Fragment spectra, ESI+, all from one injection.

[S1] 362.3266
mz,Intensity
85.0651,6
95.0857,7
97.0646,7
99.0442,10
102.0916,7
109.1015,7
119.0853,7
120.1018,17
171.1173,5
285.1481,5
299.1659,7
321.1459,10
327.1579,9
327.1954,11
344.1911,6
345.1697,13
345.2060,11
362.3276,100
Ion formula probably C20H44NO4+. Eluted at 9.5 min.

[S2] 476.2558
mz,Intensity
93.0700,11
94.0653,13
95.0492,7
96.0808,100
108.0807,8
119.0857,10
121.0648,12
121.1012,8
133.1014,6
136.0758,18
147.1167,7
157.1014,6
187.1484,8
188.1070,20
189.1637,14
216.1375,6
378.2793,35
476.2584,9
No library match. Candidate ion formulas, none certain: C26H39NO5P+, score 0.27. Losses from the precursor: H3PO4 to 378.2793. Low-mass fragments fit 157.1014 C12H13+, 147.1167 C11H15+, 136.0758 C8H10NO+, 133.1014 C10H13+, 121.1012 C9H13+, 121.0648 C8H9O+, 119.0857 C9H11+, 108.0807 C7H10N+, 96.0808 C6H10N+, 95.0492 C6H7O+, 94.0653 C6H8N+, 93.0700 C7H9+. Eluted at 9.5 min.

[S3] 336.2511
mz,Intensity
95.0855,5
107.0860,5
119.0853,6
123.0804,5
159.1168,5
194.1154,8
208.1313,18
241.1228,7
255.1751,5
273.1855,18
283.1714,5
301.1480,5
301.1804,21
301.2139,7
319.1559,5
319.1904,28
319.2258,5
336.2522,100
Composition C18H35NNaO3+; not identified further. A better scan would help confirm this. Eluted at 9.6 min.

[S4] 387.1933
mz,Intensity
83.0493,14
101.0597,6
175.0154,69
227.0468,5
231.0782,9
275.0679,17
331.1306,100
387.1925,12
Ion formula probably C21H27N2O5+. A better scan would help confirm this. Eluted at 9.6 min.

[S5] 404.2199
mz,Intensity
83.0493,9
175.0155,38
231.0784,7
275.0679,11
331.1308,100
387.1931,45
Likely metal adduct ion. Estimated probability 0.57. Eluted at 9.6 min.

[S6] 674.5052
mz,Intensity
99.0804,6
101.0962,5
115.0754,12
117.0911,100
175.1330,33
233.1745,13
[M+NH4]+ of C33H68O12, probably PPG (11), CC(O)COC(C)COC(C)COC(C)COC(C)COC(C)COC(C)COC(C)COC(C)COC(C)COC(C)CO. Class: Organooxygen compounds. Estimated probability 0.71. Eluted at 9.6 min.
Ranked candidates for C33H68O12 [M+NH4]+: PPG (11), CC(O)COC(C)COC(C)COC(C)COC(C)COC(C)COC(C)COC(C)COC(C)COC(C)COC(C)CO: 0.71; not listed: 0.29
Fragment ions: m/z 99.0804 C6H11O+; m/z 101.0962 C6H13O+; m/z 115.0754 C6H11O2+; m/z 117.0911 C6H13O2+; m/z 175.1330 C9H19O3+; m/z 233.1745 C12H25O4+

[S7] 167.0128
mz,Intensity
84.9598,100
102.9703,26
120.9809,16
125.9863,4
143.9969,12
Likely inorganic or metal-containing ion. Estimated probability 0.80. Eluted at 9.6 min.

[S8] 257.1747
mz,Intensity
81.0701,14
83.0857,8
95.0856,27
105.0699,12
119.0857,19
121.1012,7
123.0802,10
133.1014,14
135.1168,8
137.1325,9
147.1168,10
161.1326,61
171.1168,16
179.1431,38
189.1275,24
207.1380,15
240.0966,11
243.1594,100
Tentatively the lipid FA 13:2;O2 methyl ester (C14H24O4, [M+H]+). Estimated probability 0.56. Eluted at 9.6 min.
Fragment ions: m/z 81.0701 C6H9+ loss of C8H16O4; m/z 83.0857 C6H11+ loss of C8H14O4; m/z 95.0856 C7H11+ loss of C7H14O4; m/z 105.0699 C8H9+ loss of C6H16O4; m/z 119.0857 C9H11+ loss of C5H14O4; m/z 121.1012 C9H13+ loss of C5H12O4; m/z 123.0802 C8H11O+ loss of C6H14O3; m/z 133.1014 C10H13+ loss of C4H12O4; m/z 135.1168 C10H15+ loss of C4H10O4; m/z 137.1325 C10H17+ loss of C4H8O4; m/z 147.1168 C11H15+ loss of C3H10O4; m/z 161.1326 C12H17+ loss of C2H8O4; m/z 171.1168 C13H15+ loss of CH10O4; m/z 179.1431 C12H19O+ loss of C2H6O3; m/z 189.1275 C13H17O+ loss of CH8O3; m/z 207.1380 C13H19O2+ loss of CH6O2; m/z 243.1594 C13H23O4+ loss of CH2

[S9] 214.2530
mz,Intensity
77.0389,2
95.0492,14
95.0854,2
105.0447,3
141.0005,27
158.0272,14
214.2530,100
Ion formula probably C14H32N+. Eluted at 9.7 min.

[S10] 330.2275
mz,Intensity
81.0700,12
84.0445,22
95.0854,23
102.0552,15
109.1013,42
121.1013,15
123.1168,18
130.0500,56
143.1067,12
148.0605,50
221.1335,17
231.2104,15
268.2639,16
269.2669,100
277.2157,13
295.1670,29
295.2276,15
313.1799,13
Ion formula probably C17H32NO5+. Estimated probability 0.65. Eluted at 9.7 min.
Ranked candidates for C17H31NO5 [M+H]+: glutamate dodecanoic acid, CCCCCCCCCCCC(=O)NC(CCC(=O)O)C(=O)O: 0.11; not listed: 0.89
Fragment ions: m/z 81.0700 C6H9+; m/z 84.0445 C4H6NO+; m/z 95.0854 C7H11+; m/z 102.0552 C4H8NO2+; m/z 109.1013 C8H13+; m/z 121.1013 C9H13+; m/z 123.1168 C9H15+; m/z 130.0500 C5H8NO3+; m/z 143.1067 C8H15O2+ loss of C9H17NO3; m/z 148.0605 C5H10NO4+ loss of C12H22O

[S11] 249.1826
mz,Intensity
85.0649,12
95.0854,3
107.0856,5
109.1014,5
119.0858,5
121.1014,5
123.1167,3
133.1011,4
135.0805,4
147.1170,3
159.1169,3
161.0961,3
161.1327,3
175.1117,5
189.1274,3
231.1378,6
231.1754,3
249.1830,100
Ion formula probably C14H26NaO2+. A better scan would help confirm this. Estimated probability 0.74. Eluted at 9.8 min.
Fragment ions: m/z 85.0649 C5H9O+ loss of C9H17NaO; m/z 95.0854 C7H11+ loss of C7H15NaO2; m/z 107.0856 C8H11+ loss of C6H15NaO2; m/z 109.1014 C8H13+ loss of C6H13NaO2; m/z 119.0858 C9H11+ loss of C5H15NaO2; m/z 121.1014 C9H13+ loss of C5H13NaO2; m/z 123.1167 C9H15+ loss of C5H11NaO2; m/z 133.1011 C10H13+ loss of C4H13NaO2; m/z 147.1170 C11H15+ loss of C3H11NaO2; m/z 161.1327 C12H17+ loss of C2H9NaO2; m/z 249.1830 precursor

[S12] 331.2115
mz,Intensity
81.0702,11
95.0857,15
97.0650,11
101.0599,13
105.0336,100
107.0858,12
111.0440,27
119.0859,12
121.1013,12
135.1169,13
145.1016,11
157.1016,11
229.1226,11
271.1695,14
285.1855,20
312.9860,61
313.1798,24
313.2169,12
Likely formula C17H30O6 ([M+H]+, ion C17H31O6+). Class: Fatty Acyls. A better scan would help confirm this. Estimated probability 0.92. Eluted at 9.8 min.
Fragment ions: m/z 81.0702 C6H9+; m/z 95.0857 C7H11+; m/z 97.0650 C6H9O+; m/z 101.0599 C5H9O2+; m/z 105.0336 C7H5O+; m/z 107.0858 C8H11+; m/z 111.0440 C6H7O2+; m/z 119.0859 C9H11+; m/z 121.1013 C9H13+; m/z 135.1169 C10H15+ loss of C7H16O6; m/z 145.1016 C11H13+ loss of C6H18O6; m/z 157.1016 C12H13+ loss of C5H18O6; m/z 229.1226 C15H17O2+ loss of C2H14O4

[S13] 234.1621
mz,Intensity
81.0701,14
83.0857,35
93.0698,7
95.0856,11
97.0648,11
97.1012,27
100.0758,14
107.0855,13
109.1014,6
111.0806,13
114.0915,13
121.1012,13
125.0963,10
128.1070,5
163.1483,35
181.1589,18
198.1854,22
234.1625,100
[M+H]+ of C12H24ClNO; a weak lead is 12-chlorododecanamide, NC(=O)CCCCCCCCCCCCl or something close to it. Estimated probability 0.68. Eluted at 9.8 min.
Ranked candidates for C12H24ClNO [M+H]+: 12-chlorododecanamide, NC(=O)CCCCCCCCCCCCl: 0.68; not listed: 0.32
Fragment ions: m/z 81.0701 C6H9+ loss of C6H16ClNO; m/z 83.0857 C6H11+ loss of C6H14ClNO; m/z 93.0698 C7H9+ loss of C5H16ClNO; m/z 95.0856 C7H11+ loss of C5H14ClNO; m/z 97.0648 C6H9O+ loss of C6H16ClN; m/z 97.1012 C7H13+ loss of C5H12ClNO; m/z 100.0758 C5H10NO+ loss of C7H15Cl; m/z 107.0855 C8H11+ loss of C4H14ClNO; m/z 109.1014 C8H13+ loss of C4H12ClNO; m/z 111.0806 C7H11O+ loss of C5H14ClN; m/z 114.0915 C6H12NO+ loss of C6H13Cl; m/z 121.1012 C9H13+ loss of C3H12ClNO; m/z 125.0963 C8H13O+ loss of C4H12ClN; m/z 128.1070 C7H14NO+ loss of C5H11Cl; m/z 198.1854 C12H24NO+ loss of HCl; m/z 234.1625 precursor

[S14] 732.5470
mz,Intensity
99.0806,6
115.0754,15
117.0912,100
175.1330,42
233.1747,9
[M+NH4]+ of C36H74O13, probably PPG (12), CC(O)COC(C)COC(C)COC(C)COC(C)COC(C)COC(C)COC(C)COC(C)COC(C)COC(C)COC(C)CO. Class: Organooxygen compounds. Estimated probability 0.89. Eluted at 9.9 min.
Ranked candidates for C36H74O13 [M+NH4]+: PPG (12), CC(O)COC(C)COC(C)COC(C)COC(C)COC(C)COC(C)COC(C)COC(C)COC(C)COC(C)COC(C)CO: 0.89; not listed: 0.11
Fragment ions: m/z 99.0806 C6H11O+; m/z 115.0754 C6H11O2+; m/z 117.0912 C6H13O2+; m/z 175.1330 C9H19O3+; m/z 233.1747 C12H25O4+

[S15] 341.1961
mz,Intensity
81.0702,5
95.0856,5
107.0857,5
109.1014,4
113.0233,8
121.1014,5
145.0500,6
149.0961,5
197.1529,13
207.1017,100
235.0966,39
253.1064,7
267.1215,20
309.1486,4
Likely formula C18H28O6 ([M+H]+, ion C18H29O6+). Estimated probability 0.86. Eluted at 10.0 min.
Fragment ions: m/z 81.0702 C6H9+; m/z 95.0856 C7H11+; m/z 107.0857 C8H11+; m/z 109.1014 C8H13+; m/z 113.0233 C5H5O3+; m/z 121.1014 C9H13+; m/z 145.0500 C6H9O4+ loss of C12H20O2; m/z 149.0961 C10H13O+ loss of C8H16O5; m/z 197.1529 C12H21O2+ loss of C6H8O4; m/z 207.1017 C12H15O3+ loss of C6H14O3; m/z 253.1064 C13H17O5+ loss of C5H12O

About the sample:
Source given for the study: environmental samples
MS platform: Q Exactive
Preparation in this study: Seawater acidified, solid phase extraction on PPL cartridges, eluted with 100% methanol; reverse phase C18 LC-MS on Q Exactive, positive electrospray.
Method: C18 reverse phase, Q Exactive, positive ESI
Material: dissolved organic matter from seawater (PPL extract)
Extract: solid phase extraction (PPL), methanol
Data set: Lab ETNP 2017 and 2018
